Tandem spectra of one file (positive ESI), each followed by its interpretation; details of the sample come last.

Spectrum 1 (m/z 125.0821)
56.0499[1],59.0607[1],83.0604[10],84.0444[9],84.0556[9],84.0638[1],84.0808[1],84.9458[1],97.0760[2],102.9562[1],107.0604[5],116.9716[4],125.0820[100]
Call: Ion formula probably C5H9N4+. Elutes at 528 s.

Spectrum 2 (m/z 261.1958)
86.0116[6],176.1433[7] = C12H18N+ loss of C4H7NO,190.1584[9] = C13H20N+ loss of C3H5NO,202.1597[8] = C14H20N+ loss of C2H5NO,204.1746[6] = C14H22N+ loss of C2H3NO,237.0013[5],261.1956[100] = C16H25N2O+ (precursor)
Call: Ion formula probably C16H25N2O+. Elutes at 528 s.
Chance of each structure for C16H24N2O [M+H]+: CC1CC2CC3=C(CCC(=O)N3)C3(C1)NCCCC23 (5%); 1'-cyclopropylspiro[adamantane-2,6'-piperazine]-2'-one, O=C1CNCC2(C3CC4CC(C3)CC2C4)N1C1CC1 (5%); CC1CC2CC(=O)C3C4CCN5CCCC23C5(C1)N4 (in silico) (3%); none of these (87%)

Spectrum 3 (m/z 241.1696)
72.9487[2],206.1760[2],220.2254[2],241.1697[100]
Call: Ion formula probably C16H21N2+. Elutes at 529 s.

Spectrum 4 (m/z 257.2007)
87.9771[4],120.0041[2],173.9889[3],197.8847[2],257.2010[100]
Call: Ion formula probably C17H25N2+. This ion alone may not settle the call. Elutes at 530 s.

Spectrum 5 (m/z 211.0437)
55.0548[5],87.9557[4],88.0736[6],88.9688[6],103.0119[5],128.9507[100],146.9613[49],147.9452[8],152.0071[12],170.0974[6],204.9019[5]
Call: Reads as inorganic or metal-containing ion. Elutes at 530 s.

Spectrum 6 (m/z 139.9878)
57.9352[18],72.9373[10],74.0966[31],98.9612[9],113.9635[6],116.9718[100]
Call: Reads as inorganic or metal-containing ion. Elutes at 531 s.

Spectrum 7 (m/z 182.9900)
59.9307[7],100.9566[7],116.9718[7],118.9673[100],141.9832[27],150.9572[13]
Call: Reads as inorganic or metal-containing ion. Elutes at 532 s.

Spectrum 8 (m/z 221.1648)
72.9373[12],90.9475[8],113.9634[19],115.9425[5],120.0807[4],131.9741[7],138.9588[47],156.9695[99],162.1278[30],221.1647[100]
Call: Reads as inorganic or metal-containing ion. Elutes at 533 s.

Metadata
Sample origin: Rattus
Mass spectrometer: Q Exactive
Preparation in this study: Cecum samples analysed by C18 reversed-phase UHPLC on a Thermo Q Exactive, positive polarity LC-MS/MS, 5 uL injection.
Sample: method: C18 reversed-phase UHPLC, Q Exactive, positive mode; material: standard mix; run type: standard
Dataset: SEED - Rat Cecum
